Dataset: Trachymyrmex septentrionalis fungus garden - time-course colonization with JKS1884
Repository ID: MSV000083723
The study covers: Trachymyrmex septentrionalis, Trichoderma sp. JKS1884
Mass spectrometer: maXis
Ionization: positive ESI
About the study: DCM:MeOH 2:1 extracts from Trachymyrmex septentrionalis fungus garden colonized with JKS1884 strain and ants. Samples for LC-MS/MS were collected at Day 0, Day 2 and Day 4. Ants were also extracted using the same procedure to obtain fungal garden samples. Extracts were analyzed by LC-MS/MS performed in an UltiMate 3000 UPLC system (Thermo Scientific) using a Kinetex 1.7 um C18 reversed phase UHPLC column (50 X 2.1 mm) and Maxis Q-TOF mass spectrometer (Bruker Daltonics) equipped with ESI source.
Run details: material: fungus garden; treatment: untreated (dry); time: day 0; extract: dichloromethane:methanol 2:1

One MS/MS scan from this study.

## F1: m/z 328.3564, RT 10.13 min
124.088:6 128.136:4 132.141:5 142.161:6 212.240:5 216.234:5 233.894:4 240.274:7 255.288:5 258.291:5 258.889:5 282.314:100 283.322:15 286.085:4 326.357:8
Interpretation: Tentative composition C21H46NO+. This scan alone may not settle the call.
